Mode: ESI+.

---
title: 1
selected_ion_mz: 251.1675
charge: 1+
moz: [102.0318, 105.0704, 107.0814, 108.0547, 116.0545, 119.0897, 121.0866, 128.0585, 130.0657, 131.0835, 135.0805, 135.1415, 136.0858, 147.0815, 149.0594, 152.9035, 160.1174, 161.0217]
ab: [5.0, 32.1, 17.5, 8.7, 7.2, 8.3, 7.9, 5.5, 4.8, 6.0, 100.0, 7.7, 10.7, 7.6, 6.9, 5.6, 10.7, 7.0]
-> Low-mass fragments fit 121.0866 C5H13O3+. Tentative formulas, best first: C12H27O3S+, score 0.39. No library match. Observed at 1494 s.

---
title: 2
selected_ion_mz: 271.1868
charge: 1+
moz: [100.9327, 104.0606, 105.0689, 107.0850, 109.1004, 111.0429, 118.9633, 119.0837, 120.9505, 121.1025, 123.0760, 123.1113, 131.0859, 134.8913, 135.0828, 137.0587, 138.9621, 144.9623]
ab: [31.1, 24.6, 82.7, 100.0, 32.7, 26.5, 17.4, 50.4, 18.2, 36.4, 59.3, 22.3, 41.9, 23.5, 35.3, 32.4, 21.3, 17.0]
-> Formula: undetermined. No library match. Observed at 1490 s.

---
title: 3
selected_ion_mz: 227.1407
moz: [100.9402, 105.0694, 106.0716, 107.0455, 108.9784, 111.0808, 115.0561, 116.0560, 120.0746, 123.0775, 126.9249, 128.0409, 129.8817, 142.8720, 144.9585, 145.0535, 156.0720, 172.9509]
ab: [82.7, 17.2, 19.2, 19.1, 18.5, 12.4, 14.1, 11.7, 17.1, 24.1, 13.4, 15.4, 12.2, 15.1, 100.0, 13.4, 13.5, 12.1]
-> Low-mass fragments fit 111.0808 C7H11O+, 105.0694 C8H9+. Formula: undetermined. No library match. Observed at 1512 s.

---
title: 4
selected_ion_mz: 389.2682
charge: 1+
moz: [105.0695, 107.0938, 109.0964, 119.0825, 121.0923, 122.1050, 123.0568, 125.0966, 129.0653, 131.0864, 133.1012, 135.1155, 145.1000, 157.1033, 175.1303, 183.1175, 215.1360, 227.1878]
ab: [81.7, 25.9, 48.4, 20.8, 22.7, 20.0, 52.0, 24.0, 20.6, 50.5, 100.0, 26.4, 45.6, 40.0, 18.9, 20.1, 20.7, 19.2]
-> Ion C24H37O4+, likely [M+H]+ of C24H36O4; structure open. Much of the strong signal is not assigned to this ion. Observed at 1501 s.

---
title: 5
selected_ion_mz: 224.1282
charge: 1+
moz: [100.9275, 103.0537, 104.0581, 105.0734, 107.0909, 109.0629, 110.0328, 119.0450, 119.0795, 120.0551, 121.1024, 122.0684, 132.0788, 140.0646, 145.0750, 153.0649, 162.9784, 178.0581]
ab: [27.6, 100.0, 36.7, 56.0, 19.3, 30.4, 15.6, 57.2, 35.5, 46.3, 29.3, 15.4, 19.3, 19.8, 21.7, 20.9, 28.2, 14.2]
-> Tentative composition C12H18NO3+. Much of the strong signal is not assigned to this ion. Observed at 1488 s.

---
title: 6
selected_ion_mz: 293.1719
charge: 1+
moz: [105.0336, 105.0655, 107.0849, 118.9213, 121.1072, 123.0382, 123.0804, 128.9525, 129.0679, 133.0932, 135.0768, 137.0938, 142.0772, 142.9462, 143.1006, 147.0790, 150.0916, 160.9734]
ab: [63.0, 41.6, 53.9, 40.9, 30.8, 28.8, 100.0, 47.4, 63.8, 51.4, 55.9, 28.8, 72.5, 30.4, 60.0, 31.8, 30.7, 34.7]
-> Low-mass fragments fit 107.0849 C8H11+, 105.0655 C3H9N2O2+. Formula: undetermined. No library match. Observed at 1510 s.

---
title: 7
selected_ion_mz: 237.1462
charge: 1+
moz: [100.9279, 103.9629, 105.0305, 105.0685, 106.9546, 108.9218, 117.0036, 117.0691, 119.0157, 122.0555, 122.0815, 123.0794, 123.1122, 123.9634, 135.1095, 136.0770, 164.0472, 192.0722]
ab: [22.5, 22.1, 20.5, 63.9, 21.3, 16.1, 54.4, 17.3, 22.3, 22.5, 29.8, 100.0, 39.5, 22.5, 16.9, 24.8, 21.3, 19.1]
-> Tentative composition C12H22NaO3+. This spectrum alone may not be enough to confirm it. Much of the strong signal is not assigned to this ion. Observed at 1516 s.

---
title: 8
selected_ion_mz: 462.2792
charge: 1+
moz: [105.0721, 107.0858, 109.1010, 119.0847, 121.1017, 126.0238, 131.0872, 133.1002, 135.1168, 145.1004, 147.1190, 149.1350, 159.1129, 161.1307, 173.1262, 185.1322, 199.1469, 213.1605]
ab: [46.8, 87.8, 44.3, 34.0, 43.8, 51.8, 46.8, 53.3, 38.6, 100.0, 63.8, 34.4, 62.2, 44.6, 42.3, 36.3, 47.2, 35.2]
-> Low-mass fragments fit 135.1168 C10H15+, 121.1017 C9H13+, 109.1010 C8H13+, 107.0858 C8H11+. Formula: undetermined. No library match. Observed at 1506 s.

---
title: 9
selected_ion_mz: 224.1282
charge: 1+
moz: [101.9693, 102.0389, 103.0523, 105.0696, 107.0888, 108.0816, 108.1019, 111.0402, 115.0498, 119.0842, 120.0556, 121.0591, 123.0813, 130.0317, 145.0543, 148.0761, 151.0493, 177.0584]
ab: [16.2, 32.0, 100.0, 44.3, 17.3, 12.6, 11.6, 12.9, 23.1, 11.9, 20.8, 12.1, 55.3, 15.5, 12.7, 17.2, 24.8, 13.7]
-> Composition C12H18NO3+; not identified further. Much of the strong signal is not assigned to this ion. Observed at 1515 s.

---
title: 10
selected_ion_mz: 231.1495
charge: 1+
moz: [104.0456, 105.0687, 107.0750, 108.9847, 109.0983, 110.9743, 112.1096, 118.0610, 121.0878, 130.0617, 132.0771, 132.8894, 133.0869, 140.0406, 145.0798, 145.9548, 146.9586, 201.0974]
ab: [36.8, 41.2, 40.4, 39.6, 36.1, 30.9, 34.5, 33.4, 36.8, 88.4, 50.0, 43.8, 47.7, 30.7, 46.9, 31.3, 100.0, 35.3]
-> Formula: undetermined. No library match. Observed at 1508 s.

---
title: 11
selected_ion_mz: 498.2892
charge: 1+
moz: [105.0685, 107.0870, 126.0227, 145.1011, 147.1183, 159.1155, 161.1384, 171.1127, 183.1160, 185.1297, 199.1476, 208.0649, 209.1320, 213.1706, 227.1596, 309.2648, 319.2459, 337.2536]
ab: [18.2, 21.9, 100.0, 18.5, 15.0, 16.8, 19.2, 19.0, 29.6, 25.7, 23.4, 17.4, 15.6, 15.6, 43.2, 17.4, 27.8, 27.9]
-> Composition C26H44NO6S+; not identified further. Observed at 1495 s.

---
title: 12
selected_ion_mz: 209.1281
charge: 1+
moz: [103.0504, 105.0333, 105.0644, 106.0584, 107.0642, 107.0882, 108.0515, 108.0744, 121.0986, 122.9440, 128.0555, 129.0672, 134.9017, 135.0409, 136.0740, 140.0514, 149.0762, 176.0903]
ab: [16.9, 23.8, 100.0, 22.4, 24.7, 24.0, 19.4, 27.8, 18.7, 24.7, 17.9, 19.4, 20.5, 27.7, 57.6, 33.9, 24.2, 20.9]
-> Low-mass fragments fit 103.0504 C3H7N2O2+. Formula: undetermined. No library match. Observed at 1484 s.

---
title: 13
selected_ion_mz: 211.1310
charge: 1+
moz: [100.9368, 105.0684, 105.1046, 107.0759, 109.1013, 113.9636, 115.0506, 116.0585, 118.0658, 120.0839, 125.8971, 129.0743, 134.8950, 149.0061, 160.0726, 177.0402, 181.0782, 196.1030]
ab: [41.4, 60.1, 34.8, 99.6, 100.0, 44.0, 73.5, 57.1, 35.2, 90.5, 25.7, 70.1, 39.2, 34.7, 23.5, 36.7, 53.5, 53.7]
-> Formula: undetermined. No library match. Observed at 1499 s.

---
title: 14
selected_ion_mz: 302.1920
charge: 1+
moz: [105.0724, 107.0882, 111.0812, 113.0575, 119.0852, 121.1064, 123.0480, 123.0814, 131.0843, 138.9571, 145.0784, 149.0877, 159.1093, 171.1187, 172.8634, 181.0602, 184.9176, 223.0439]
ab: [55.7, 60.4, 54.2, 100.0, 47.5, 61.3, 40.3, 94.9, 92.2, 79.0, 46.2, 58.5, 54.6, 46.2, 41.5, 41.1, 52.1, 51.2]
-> Low-mass fragments fit 119.0852 C9H11+, 111.0812 C7H11O+. Formula: undetermined. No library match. Observed at 1518 s.

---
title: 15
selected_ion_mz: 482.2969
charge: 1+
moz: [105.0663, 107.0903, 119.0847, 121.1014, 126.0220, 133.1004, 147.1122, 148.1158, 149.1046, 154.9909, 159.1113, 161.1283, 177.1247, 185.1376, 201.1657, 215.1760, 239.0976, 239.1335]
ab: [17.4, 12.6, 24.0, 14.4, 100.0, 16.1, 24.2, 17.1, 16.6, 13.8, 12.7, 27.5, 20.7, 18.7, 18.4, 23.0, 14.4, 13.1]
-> Low-mass fragments fit 147.1122 C6H15N2O2+, 121.1014 C9H13+, 105.0663 C3H9N2O2+. Formula: undetermined. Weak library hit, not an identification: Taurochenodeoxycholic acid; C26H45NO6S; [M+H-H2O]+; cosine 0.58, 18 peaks. Observed at 1473 s.

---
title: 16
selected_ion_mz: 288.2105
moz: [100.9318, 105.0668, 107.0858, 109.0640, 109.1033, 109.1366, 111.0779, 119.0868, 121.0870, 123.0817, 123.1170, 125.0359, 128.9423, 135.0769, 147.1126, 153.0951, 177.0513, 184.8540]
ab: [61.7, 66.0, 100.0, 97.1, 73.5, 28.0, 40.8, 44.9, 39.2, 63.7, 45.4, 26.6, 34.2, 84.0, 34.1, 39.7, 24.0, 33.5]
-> Low-mass fragments fit 123.1170 C9H15+. Formula: undetermined. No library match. Observed at 1500 s.

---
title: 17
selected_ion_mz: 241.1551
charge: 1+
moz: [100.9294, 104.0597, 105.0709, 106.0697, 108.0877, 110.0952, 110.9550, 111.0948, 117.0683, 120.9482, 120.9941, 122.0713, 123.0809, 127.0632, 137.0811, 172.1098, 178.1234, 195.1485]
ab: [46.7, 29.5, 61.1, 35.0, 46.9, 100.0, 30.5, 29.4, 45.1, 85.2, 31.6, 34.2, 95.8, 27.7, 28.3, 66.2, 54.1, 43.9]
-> Tentative composition C12H21N2O3+. Much of the strong signal is not assigned to this ion. Observed at 1504 s.

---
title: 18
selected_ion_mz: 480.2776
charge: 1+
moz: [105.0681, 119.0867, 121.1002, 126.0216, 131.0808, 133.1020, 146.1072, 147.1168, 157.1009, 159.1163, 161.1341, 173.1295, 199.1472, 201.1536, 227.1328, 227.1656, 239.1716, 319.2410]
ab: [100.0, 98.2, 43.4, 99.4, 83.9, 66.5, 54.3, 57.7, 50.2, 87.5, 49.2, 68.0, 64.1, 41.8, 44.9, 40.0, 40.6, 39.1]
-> Composition C26H42NO5S+; not identified further. Observed at 1489 s.

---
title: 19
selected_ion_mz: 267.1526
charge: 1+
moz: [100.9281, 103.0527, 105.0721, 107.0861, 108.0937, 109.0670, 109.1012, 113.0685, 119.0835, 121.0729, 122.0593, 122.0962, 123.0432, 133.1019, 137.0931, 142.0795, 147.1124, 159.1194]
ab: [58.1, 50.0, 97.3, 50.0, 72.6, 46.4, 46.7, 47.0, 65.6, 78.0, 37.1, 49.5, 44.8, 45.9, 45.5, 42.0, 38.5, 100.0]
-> Low-mass fragments fit 133.1019 C10H13+, 122.0962 C8H12N+, 109.1012 C8H13+, 107.0861 C8H11+. Formula: undetermined. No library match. Observed at 1476 s.

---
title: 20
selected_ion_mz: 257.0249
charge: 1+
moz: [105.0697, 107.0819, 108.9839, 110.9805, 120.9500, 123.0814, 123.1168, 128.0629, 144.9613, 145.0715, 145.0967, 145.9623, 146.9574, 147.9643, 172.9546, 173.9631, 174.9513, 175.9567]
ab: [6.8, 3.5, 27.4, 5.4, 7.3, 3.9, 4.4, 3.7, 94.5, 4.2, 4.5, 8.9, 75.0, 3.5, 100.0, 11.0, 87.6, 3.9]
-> Reads as inorganic or metal-containing ion. Observed at 1507 s.

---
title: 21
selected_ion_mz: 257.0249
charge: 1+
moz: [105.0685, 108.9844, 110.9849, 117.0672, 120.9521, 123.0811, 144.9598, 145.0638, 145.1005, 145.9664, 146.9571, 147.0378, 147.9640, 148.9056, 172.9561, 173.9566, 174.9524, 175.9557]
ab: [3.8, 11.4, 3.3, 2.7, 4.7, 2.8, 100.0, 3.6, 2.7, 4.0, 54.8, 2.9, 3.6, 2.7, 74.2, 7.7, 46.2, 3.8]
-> Reads as inorganic or metal-containing ion. Observed at 1480 s.

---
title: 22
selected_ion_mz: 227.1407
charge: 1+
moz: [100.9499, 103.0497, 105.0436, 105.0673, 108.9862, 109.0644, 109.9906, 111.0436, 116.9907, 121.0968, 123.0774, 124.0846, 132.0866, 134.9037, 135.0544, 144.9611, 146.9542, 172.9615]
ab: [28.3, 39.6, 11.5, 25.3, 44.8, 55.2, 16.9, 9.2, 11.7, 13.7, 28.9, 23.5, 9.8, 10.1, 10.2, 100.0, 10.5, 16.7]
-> Low-mass fragments fit 121.0968 C4H13N2O2+. Formula: undetermined. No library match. Observed at 1474 s.

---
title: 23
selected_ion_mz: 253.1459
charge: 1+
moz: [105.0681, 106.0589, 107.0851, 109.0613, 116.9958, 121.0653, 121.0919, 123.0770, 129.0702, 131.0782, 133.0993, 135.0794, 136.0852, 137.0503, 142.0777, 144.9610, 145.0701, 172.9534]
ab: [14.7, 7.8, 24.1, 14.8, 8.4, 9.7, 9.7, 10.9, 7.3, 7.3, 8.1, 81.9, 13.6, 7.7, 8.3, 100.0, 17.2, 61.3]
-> Low-mass fragments fit 121.0653 C8H9O+, 107.0851 C8H11+. Formula: undetermined. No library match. Observed at 1493 s.

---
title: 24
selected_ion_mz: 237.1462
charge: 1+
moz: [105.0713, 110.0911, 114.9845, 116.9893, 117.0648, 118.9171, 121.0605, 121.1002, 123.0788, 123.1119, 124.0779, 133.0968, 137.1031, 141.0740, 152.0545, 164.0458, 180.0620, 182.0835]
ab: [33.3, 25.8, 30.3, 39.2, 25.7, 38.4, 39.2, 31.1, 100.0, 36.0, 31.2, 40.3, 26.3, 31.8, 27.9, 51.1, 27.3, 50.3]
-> Tentative composition C12H22NaO3+. This spectrum alone may not be enough to confirm it. Much of the strong signal is not assigned to this ion. Observed at 1483 s.

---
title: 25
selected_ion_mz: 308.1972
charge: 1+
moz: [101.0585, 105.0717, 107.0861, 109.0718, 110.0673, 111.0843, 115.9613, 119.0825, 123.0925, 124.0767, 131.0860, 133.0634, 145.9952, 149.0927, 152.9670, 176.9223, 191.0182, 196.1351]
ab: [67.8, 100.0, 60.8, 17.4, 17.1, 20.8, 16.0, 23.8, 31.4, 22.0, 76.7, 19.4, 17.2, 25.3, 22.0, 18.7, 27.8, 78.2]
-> Tentative composition C16H26N3O3+. Observed at 1497 s.

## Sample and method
Listed for the study as a whole: rat, mouse
Instrument: 6530 QTOF/MS
Preparation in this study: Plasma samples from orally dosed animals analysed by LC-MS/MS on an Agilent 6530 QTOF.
Run details: material: plasma; time: 1 h
Project: sildenafil oral dosing in vivo data at rat, mouse
